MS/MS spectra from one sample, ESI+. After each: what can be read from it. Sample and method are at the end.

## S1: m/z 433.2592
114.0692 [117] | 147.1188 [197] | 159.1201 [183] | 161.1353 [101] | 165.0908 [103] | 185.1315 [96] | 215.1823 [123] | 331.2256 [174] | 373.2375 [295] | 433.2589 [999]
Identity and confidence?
Mass differences fit C2H4O2 to 373.2375. RT = 9.0 min

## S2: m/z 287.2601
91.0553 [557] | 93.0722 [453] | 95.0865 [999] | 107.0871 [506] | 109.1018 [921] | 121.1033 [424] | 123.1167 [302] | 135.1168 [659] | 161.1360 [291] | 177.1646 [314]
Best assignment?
Tentative composition C17H35O3+. RT = 9.1 min.
Peak formulas, by exact mass: 91.0553: C7H7+; 95.0865: C7H11+; 107.0871: C8H11+; 109.1018: C8H13+; 121.1033: C9H13+; 123.1167: C9H15+; 135.1168: C10H15+

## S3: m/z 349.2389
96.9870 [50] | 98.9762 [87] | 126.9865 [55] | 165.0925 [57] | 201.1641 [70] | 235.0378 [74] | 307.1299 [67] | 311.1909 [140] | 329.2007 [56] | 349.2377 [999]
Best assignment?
Tentative composition C21H33O4+. RT = 9.1 min

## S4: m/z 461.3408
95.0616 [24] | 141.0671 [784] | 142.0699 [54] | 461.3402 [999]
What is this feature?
Tentative composition C27H45N2O4+. RT = 9.1 min.
Peak formulas, by exact mass: 141.0671: C6H9N2O2+; 461.3402: C27H45N2O4+ precursor

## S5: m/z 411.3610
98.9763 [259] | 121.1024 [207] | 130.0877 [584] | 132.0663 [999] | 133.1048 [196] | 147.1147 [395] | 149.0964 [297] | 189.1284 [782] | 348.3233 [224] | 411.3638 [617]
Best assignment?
Tentative composition C29H47O+. A better scan would help confirm this. Much of the strong signal is not assigned to this ion. RT = 9.1 min

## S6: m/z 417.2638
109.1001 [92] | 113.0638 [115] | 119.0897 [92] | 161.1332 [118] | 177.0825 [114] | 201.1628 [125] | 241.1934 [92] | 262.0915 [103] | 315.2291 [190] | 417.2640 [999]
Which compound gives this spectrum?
Tentative composition C25H37O5+. A better scan would help confirm this. RT = 9.2 min

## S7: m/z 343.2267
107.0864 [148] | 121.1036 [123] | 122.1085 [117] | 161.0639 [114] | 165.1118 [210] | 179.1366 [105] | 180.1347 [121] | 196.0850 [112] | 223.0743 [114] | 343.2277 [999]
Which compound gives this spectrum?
Tentative composition C20H32NaO3+. Another ion of the same compound would help confirm this. RT = 9.2 min

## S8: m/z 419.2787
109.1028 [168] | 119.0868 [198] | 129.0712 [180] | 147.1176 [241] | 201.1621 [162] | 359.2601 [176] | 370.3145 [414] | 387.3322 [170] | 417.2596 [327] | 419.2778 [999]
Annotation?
Mass differences fit C2H4O2 to 359.2601. Fragments with one fitting formula: 109.1028 C8H13+. RT = 9.3 min

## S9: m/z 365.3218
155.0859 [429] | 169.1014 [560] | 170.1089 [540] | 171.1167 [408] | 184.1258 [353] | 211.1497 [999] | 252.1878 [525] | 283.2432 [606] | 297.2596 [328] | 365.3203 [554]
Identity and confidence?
Tentative composition C27H41+. RT = 9.4 min.
Candidates, with the chance of each: Cc1cc2c(c3c1C(C(C)CCCC(C)C)CC3)CCC1CC(O)CCC21C as [M+H-H2O]+: 9%; Cc1c2c(cc3c1CCC1(C)C3CCC1C(C)CCCC(C)C)C=CCC2 as [M+H]+: 5%; something else: 86%
Peak formulas, by exact mass: 155.0859: C12H11+; 169.1014: C13H13+; 171.1167: C13H15+; 211.1497: C16H19+; 283.2432: C21H31+; 297.2596: C22H33+; 365.3203: C27H41+ precursor

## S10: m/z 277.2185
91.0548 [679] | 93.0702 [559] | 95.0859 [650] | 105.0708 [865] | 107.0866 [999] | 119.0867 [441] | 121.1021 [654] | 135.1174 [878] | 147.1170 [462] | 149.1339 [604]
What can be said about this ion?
Composition C18H29O2+; not identified further. A better scan would help confirm this. RT = 9.4 min.
Peak formulas, by exact mass: 91.0548: C7H7+; 93.0702: C7H9+; 95.0859: C7H11+; 105.0708: C8H9+; 107.0866: C8H11+; 119.0867: C9H11+; 121.1021: C9H13+; 135.1174: C10H15+; 147.1170: C11H15+; 149.1339: C11H17+

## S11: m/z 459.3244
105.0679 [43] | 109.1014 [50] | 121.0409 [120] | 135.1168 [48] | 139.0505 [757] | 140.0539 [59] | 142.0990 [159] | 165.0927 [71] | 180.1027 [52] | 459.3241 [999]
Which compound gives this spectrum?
Tentative composition C27H43N2O4+. RT = 9.5 min.
Candidates for C27H42N2O4 [M+H]+, with the chance of each: COCC12CCC(C)(O)CC1CCC1C3CCC(C(=O)Cn4cc(OC)cn4)C3(C)CCC12: 36%; COCC1(O)CCC2(C)C(CCC3C2CCC2(C)C(C(=O)Cn4cc(OC)cn4)CCC32)C1: 24%; COCC1CCC2(C)C(CCC3C2CCC2(C)C(C(=O)CN=CC(=CN)C(=O)O)CCC32)C1: 3%; something else: 37%
Peak formulas, by exact mass: 105.0679: C3H9N2O2+; 109.1014: C8H13+; 121.0409: C6H5N2O+; 135.1168: C10H15+; 139.0505: C6H7N2O2+; 165.0927: C10H13O2+; 180.1027: C10H14NO2+; 459.3241: C27H43N2O4+ precursor

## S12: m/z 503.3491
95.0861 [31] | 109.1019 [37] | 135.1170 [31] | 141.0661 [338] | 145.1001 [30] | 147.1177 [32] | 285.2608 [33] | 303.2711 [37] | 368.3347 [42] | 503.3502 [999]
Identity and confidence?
Ranked ion formulas (unconfirmed): C29H47N2O5+ (87% of fragment height). RT = 9.6 min

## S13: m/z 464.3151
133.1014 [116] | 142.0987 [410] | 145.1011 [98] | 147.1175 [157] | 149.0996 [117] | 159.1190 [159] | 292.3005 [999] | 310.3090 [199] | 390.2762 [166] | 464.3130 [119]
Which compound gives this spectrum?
A weak lead: LPE O-18:2, C23H46NO6P, [M+H]+. RT = 9.6 min.
Peak formulas, by exact mass: 133.1014: C10H13+; 145.1011: C11H13+; 147.1175: C11H15+; 159.1190: C12H15+; 292.3005: C20H38N+; 310.3090: C20H40NO+; 390.2762: C20H41NO4P+; 464.3130: C23H47NO6P+ precursor

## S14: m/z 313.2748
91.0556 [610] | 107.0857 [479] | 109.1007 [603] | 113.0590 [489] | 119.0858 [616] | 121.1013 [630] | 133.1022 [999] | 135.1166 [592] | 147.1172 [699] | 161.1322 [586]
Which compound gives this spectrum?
Likely formula C19H36O3 ([M+H]+, ion C19H37O3+). RT = 9.7 min.
Peak formulas, by exact mass: 91.0556: C7H7+; 107.0857: C8H11+; 109.1007: C8H13+; 113.0590: C6H9O2+; 119.0858: C9H11+; 121.1013: C9H13+; 133.1022: C10H13+; 135.1166: C10H15+; 147.1172: C11H15+; 161.1322: C12H17+

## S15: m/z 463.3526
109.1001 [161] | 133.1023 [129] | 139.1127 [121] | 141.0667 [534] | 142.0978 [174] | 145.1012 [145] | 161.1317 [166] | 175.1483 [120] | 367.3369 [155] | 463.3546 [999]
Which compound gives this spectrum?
Fragments with one fitting formula: 133.1023 C10H13+. Ranked ion formulas (unconfirmed): C27H47N2O4+ (96% of fragment height). RT = 9.7 min

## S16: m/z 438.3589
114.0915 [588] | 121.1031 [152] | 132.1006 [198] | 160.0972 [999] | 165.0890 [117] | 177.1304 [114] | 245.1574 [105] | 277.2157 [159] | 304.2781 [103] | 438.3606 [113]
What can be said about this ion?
Tentative composition C26H48NO4+. RT = 9.7 min.
Peak formulas, by exact mass: 114.0915: C6H12NO+; 121.1031: C9H13+; 132.1006: C6H14NO2+; 160.0972: C7H14NO3+; 277.2157: C18H29O2+; 438.3606: C26H48NO4+ precursor

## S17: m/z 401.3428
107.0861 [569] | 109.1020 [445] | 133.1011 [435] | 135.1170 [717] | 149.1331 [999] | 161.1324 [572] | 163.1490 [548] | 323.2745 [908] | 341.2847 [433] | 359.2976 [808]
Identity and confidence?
Tentative composition C27H45O2+. RT = 9.7 min.
Candidates for C27H46O3 [M+H-H2O]+, with the chance of each: CC(C)OC(=O)CCC(C)C1CCC2C3CCC4CC(O)CCC4(C)C3CCC12C: 19%; CCCOC(=O)CCC(C)C1CCC2C3CCC4CC(O)CCC4(C)C3CCC12C: 6%; CCCOC1CCC2(C)C(CCC3C2CCC2(C)C(C(C)CCC(=O)O)CCC32)C1: 3%; something else: 72%
Peak formulas, by exact mass: 107.0861: C8H11+; 109.1020: C8H13+; 133.1011: C10H13+; 135.1170: C10H15+; 149.1331: C11H17+; 161.1324: C12H17+; 163.1490: C12H19+; 323.2745: C24H35+; 341.2847: C24H37O+; 359.2976: C24H39O2+

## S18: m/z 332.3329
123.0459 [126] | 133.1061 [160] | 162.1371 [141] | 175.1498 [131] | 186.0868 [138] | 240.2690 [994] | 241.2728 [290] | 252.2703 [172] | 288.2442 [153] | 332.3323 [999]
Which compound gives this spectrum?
[M]+ of C23H42N; a weak lead is Benzyl-dimethyl-tetradecylammonium, CCCCCCCCCCCCCC[N+](C)(C)Cc1ccccc1 or something close to it. Much of the strong signal is not assigned to this ion. RT = 9.8 min

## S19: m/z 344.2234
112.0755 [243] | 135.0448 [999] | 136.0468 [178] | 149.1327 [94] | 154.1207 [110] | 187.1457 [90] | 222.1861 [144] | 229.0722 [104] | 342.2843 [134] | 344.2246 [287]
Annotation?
Likely formula C21H29NO3 ([M+H]+, ion C21H30NO3+). RT = 9.8 min.
Candidates for C21H29NO3 [M+H]+, with the chance of each: Piperolein B, O=C(CCCCCCC=Cc1ccc2c(c1)OCO2)N1CCCCC1: 15%; 11-(1,3-benzodioxol-5-yl)-N-propan-2-ylundeca-2,4-dienamide, CC(C)NC(=O)C=CC=CCCCCCCc1ccc2c(c1)OCO2: 3%; something else: 82%
Peak formulas, by exact mass: 112.0755: C6H10NO+; 135.0448: C8H7O2+; 149.1327: C11H17+; 222.1861: C14H24NO+; 344.2246: C21H30NO3+ precursor

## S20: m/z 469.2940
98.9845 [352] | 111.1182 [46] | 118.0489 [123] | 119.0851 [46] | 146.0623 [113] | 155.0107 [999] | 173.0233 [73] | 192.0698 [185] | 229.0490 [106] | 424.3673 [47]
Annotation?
A weak lead: LPG O-16:1, C22H45O8P, [M+H]+. A better scan would help confirm this. RT = 9.8 min.
Peak formulas, by exact mass: 98.9845: H4O4P+; 111.1182: C8H15+; 119.0851: C9H11+; 155.0107: C3H8O5P+

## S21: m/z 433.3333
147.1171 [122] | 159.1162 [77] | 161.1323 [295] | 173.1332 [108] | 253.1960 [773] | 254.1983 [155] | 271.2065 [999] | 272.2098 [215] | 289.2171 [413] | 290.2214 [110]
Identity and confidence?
[M+H]+ of C27H44O4; a weak lead is Gitogenin, CC1CCC2(OC1)OC1CC3C4CCC5CC(O)C(O)CC5(C)C4CCC3(C)C1C2C or something close to it. RT = 9.8 min.
Candidates for C27H44O4 [M+H]+, with the chance of each: Gitogenin, CC1CCC2(OC1)OC1CC3C4CCC5CC(O)C(O)CC5(C)C4CCC3(C)C1C2C: 39%; Rockogenin, CC1CCC2(OC1)OC1CC3C4CCC5CC(O)CCC5(C)C4CC(O)C3(C)C1C2C: 7%; Chlorogenin, CC1CCC2(OC1)OC1CC3C4CC(O)C5CC(O)CCC5(C)C4CCC3(C)C1C2C: 5%; 5beta-spirostan-1beta,3alpha-diol, CC1CCC2(OC1)OC1CC3C4CCC5CC(O)CC(O)C5(C)C4CCC3(C)C1C2C: 4%; something else: 45%
Peak formulas, by exact mass: 147.1171: C11H15+; 159.1162: C12H15+; 161.1323: C12H17+; 173.1332: C13H17+; 271.2065: C19H27O+; 289.2171: C19H29O2+

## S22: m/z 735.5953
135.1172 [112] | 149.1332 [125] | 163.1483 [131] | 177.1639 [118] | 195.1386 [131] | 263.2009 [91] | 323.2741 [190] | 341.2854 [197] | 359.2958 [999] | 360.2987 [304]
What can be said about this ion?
[M+H]+ of C48H78O5; a weak lead is CC(CCC(=O)OC1CCC2(C)C(CCC3C2CCC2(C)C(C(C)CCC(=O)O)CCC32)C1)C1CCC2C3CCC4CC(O)CCC4(C)C3CCC12C or something close to it. RT = 9.9 min.
Candidates for C48H78O5 [M+H]+, with the chance of each: CC(CCC(=O)OC1CCC2(C)C(CCC3C2CCC2(C)C(C(C)CCC(=O)O)CCC32)C1)C1CCC2C3CCC4CC(O)CCC4(C)C3CCC12C: 25%; CC(CCC(=O)OC(=O)CCC(C)C1CCC2C3CCC4CC(O)CCC4(C)C3CCC12C)C1CCC2C3CCC4CC(O)CCC4(C)C3CCC12C: 4%; something else: 71%
Peak formulas, by exact mass: 135.1172: C10H15+; 149.1332: C11H17+; 163.1483: C12H19+; 177.1639: C13H21+; 195.1386: C12H19O2+; 263.2009: C17H27O2+; 323.2741: C24H35+; 341.2854: C24H37O+; 359.2958: C24H39O2+

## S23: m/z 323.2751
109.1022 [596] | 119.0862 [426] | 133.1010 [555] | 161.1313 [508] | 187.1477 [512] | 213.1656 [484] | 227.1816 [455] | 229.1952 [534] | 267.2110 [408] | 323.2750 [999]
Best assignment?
Tentative composition C24H35+. RT = 9.9 min.
Peak formulas, by exact mass: 109.1022: C8H13+; 119.0862: C9H11+; 133.1010: C10H13+; 161.1313: C12H17+; 187.1477: C14H19+; 213.1656: C16H21+; 227.1816: C17H23+; 229.1952: C17H25+; 267.2110: C20H27+; 323.2750: C24H35+ precursor

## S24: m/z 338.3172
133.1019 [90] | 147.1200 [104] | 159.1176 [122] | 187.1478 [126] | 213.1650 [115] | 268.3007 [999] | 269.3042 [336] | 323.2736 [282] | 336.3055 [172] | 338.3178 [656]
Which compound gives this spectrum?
Not annotated. RT = 10.0 min

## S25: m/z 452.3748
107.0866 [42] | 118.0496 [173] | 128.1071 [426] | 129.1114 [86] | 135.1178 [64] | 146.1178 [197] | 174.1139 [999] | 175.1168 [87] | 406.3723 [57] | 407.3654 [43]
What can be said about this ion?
Tentative composition C27H50NO4+. A better scan would help confirm this. RT = 10.0 min.
Peak formulas, by exact mass: 107.0866: C8H11+; 135.1178: C10H15+; 174.1139: C8H16NO3+; 406.3723: C26H48NO2+

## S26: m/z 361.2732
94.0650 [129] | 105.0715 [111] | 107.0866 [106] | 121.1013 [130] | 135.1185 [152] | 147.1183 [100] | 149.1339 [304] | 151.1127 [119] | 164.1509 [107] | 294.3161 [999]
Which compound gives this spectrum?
Tentative composition C23H37O3+. May be an in-source fragment. Much of the strong signal is not assigned to this ion. RT = 10.1 min

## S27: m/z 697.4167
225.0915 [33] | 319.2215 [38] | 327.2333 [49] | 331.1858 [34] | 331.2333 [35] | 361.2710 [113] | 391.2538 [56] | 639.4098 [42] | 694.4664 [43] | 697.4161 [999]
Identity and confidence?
Likely formula C35H62O12 ([M+Na]+, ion C35H62NaO12+). Another ion of the same compound would help confirm this. RT = 10.1 min.
Peak formulas, by exact mass: 331.1858: C18H28NaO4+; 391.2538: C23H35O5+; 697.4161: C35H62NaO12+ precursor

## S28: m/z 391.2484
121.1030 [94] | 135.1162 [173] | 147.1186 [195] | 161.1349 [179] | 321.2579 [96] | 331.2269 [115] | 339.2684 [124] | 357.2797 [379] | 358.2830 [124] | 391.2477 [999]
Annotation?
Tentative composition C21H36NaO5+. A better scan would help confirm this. RT = 10.1 min.
Peak formulas, by exact mass: 121.1030: C9H13+; 147.1186: C11H15+; 161.1349: C12H17+; 331.2269: C19H32NaO3+; 391.2477: C21H36NaO5+ precursor

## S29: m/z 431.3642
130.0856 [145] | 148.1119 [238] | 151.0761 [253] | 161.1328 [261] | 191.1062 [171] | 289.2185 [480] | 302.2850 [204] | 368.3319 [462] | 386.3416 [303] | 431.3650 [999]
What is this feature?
Composition C27H47N2O2+; not identified further. A better scan would help confirm this. RT = 10.2 min.
Peak formulas, by exact mass: 130.0856: C6H12NO2+; 148.1119: C10H14N+; 151.0761: C9H11O2+; 161.1328: C12H17+; 191.1062: C12H15O2+; 289.2185: C19H29O2+; 302.2850: C21H36N+; 368.3319: C26H42N+; 386.3416: C26H44NO+; 431.3650: C27H47N2O2+ precursor

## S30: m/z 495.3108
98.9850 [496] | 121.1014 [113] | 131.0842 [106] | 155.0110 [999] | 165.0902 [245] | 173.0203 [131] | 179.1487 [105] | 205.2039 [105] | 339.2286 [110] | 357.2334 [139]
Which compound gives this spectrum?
A weak lead: LPG O-18:2, C24H47O8P, [M+H]+. RT = 10.2 min.
Peak formulas, by exact mass: 98.9850: H4O4P+; 121.1014: C9H13+; 155.0110: C3H8O5P+; 165.0902: C10H13O2+; 173.0203: C3H10O6P+; 339.2286: C16H36O5P+

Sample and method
Organisms in the study include: Homo sapiens, Rattus norvegicus
Acquired on: maXis
Preparation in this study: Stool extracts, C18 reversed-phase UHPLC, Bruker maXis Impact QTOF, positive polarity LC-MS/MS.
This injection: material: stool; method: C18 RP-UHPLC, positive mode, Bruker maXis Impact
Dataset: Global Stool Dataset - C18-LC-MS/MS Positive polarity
Tags: Stool
